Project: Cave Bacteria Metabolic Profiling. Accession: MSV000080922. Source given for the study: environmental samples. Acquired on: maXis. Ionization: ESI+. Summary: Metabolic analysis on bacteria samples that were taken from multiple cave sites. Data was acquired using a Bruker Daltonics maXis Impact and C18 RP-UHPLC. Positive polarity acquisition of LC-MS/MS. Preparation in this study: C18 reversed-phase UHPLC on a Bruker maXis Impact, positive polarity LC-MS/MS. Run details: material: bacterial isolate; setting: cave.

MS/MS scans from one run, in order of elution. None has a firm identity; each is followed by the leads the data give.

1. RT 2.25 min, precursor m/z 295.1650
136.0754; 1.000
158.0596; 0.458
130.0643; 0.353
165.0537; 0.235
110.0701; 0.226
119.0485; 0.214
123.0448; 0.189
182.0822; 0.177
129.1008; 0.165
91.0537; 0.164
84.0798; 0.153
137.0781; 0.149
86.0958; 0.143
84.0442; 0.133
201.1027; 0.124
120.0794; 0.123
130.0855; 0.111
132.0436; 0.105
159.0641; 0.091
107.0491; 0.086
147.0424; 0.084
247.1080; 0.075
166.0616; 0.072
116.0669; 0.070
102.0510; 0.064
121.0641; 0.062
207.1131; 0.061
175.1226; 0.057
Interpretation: Ion C15H23N2O4+, likely [M+H]+ of C15H22N2O4; structure open. Class: Carboxylic acids and derivatives.
Structure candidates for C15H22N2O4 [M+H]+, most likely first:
- 2-(5-aminohexanoylamino)-3-(4-hydroxyphenyl)propanoic acid, CC(N)CCCC(=O)NC(Cc1ccc(O)cc1)C(=O)O: 0.08
- CC(C)C(CN)C(=O)NC(Cc1ccc(O)cc1)C(=O)O: 0.04
- something else: 0.88
Annotated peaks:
- 84.0442: C4H6NO+
- 84.0798: C5H10N+
- 86.0958: C5H12N+
- 91.0537: C7H7+
- 107.0491: C7H7O+
- 119.0485: C8H7O+
- 120.0794: C8H10N+
- 121.0641: C8H9O+
- 123.0448: C7H7O2+
- 129.1008: C6H13N2O+
- 130.0643: C9H8N+
- 130.0855: C6H12NO2+
- 132.0436: C8H6NO+
- 136.0754: C8H10NO+
- 147.0424: C9H7O2+
- 158.0596: C10H8NO+
- 165.0537: C9H9O3+
- 175.1226: C11H15N2+
- 182.0822: C9H12NO3+
- 201.1027: C12H13N2O+ loss of C3H10O3
- 207.1131: C11H15N2O2+ loss of C4H8O2
- 247.1080: C13H15N2O3+ loss of C2H8O

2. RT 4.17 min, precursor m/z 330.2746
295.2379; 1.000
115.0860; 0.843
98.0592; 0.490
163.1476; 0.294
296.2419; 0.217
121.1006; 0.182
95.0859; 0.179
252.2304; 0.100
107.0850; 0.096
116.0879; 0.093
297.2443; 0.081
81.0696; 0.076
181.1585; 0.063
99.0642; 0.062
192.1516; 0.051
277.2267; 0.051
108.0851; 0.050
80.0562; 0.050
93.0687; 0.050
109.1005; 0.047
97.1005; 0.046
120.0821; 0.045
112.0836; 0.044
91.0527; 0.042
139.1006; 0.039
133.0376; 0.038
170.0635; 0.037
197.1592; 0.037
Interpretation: Mass differences fit H2O + NH3 to 295.2379, C6H6 to 252.2304. Fragments with one fitting formula: 115.0860 C5H11N2O+. Ranked ion formulas (unconfirmed): C17H36N3O3+ (78% of fragment height). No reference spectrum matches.

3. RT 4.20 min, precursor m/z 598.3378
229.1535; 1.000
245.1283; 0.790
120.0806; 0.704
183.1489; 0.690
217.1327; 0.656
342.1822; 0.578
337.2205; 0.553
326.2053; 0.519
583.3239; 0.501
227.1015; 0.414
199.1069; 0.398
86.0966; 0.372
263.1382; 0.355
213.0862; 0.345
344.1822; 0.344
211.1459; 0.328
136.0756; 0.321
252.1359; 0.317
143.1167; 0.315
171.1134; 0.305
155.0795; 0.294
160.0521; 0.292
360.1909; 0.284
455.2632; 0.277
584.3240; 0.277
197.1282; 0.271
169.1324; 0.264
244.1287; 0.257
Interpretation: Fragments with one fitting formula: 86.0966 C5H12N+. No formula scored well. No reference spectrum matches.

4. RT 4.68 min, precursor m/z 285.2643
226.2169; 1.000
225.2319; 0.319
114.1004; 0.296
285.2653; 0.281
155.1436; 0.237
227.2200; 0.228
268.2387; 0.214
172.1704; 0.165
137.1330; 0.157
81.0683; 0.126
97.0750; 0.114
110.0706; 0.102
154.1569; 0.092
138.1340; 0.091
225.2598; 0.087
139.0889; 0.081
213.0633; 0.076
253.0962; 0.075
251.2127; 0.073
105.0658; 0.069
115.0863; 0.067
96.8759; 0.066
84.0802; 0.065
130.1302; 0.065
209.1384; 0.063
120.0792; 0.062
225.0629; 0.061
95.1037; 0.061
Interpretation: Ion C15H33N4O+, likely [M+H]+ of C15H32N4O; structure open.
Annotated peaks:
- 81.0683: C6H9+
- 84.0802: C5H10N+
- 97.0750: C5H9N2+
- 110.0706: C5H8N3+
- 115.0863: C5H11N2O+
- 120.0792: C8H10N+
- 137.1330: C10H17+
- 155.1436: C10H19O+
- 172.1704: C10H22NO+
- 225.2319: C14H29N2+ loss of CH4N2O
- 226.2169: C14H28NO+ loss of CH5N3
- 268.2387: C15H30N3O+ loss of NH3
- 285.2653: C15H33N4O+ precursor

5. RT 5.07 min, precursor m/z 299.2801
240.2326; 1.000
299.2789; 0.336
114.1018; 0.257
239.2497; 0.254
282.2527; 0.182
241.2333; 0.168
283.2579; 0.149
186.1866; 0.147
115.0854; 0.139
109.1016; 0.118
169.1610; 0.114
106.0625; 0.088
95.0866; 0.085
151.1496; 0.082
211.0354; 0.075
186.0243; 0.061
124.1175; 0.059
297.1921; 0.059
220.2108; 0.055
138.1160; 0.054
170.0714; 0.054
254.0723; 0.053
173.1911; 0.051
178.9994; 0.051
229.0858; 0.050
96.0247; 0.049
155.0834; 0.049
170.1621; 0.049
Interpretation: Ion C16H35N4O+, likely [M+H]+ of C16H34N4O; structure open.
Structure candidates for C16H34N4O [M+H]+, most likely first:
- N-[4-(diaminomethylideneamino)butyl]undecanamide, CCCCCCCCCCC(=O)NCCCCNC(=N)N (in silico): 0.11
- N-decyl-5-(diaminomethylideneamino)pentanamide, CCCCCCCCCCNC(=O)CCCCN=C(N)N: 0.07
- N-[3-(diaminomethylideneamino)propyl]dodecanamide, CCCCCCCCCCCC(=O)NCCCN=C(N)N: 0.03
- something else: 0.79
Annotated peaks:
- 95.0866: C7H11+
- 109.1016: C8H13+
- 114.1018: C5H12N3+
- 115.0854: C5H11N2O+
- 151.1496: C11H19+
- 173.1911: C11H25O+
- 186.1866: C11H24NO+
- 239.2497: C15H31N2+ loss of CH4N2O
- 240.2326: C15H30NO+ loss of CH5N3
- 282.2527: C16H32N3O+ loss of NH3
- 299.2789: C16H35N4O+ precursor

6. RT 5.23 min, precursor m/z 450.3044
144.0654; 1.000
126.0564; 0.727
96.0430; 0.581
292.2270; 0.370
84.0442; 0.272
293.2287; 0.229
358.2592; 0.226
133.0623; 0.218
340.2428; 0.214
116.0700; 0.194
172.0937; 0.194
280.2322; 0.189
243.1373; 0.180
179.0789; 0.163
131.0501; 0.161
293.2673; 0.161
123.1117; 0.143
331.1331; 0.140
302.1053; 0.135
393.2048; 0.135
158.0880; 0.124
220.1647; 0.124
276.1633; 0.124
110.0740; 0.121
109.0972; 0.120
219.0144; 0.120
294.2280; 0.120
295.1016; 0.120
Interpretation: Fragments with one fitting formula: 116.0700 C5H10NO2+. No formula scored well. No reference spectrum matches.

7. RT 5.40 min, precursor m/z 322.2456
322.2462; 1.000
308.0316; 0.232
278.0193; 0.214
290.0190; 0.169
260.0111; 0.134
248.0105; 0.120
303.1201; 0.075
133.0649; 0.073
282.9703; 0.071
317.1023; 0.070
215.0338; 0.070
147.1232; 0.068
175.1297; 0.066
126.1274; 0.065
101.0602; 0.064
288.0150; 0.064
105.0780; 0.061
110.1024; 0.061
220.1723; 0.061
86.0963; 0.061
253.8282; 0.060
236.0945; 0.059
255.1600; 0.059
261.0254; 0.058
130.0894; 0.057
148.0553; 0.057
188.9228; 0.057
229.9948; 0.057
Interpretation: Fragments with one fitting formula: 126.1274 C8H16N+, 86.0963 C5H12N+. No formula scored well. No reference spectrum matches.

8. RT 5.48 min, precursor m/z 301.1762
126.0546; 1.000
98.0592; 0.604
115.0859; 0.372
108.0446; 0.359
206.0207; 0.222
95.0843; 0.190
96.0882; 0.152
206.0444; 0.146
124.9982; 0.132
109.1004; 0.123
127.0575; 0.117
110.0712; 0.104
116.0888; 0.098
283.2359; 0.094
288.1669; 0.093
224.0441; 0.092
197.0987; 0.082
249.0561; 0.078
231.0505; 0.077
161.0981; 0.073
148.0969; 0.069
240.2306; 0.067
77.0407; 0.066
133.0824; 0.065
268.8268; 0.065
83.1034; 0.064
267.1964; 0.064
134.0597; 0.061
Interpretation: Fragments with one fitting formula: 115.0859 C5H11N2O+. Ranked ion formulas (unconfirmed): C14H25N2O5+ (60% of fragment height). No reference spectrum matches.

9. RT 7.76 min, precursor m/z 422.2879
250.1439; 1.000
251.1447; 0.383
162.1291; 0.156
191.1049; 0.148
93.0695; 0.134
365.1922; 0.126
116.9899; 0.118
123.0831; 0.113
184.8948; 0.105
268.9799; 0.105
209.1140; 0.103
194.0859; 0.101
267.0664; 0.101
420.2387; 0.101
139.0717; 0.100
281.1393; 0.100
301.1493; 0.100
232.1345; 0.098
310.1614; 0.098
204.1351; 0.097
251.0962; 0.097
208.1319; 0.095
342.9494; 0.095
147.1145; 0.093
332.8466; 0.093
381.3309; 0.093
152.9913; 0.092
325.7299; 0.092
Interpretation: Best ion formula, uncertain: C24H40NO5+. This scan alone may not settle the call.
Annotated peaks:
- 93.0695: C7H9+
- 162.1291: C11H16N+
- 191.1049: C12H15O2+
- 208.1319: C12H18NO2+
- 232.1345: C14H18NO2+
- 250.1439: C14H20NO3+
- 281.1393: C15H21O5+
- 310.1614: C16H24NO5+

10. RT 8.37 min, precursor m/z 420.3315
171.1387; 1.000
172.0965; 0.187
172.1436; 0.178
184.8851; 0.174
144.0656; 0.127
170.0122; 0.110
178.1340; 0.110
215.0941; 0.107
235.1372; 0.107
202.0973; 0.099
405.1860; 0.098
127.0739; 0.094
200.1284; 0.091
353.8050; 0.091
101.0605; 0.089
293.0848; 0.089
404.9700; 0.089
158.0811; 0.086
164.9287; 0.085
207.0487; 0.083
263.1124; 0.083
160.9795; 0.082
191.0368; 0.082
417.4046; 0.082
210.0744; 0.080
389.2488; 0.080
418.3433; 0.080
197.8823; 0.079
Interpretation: Ranked ion formulas (unconfirmed): C22H46NO6+ (55% of fragment height). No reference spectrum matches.
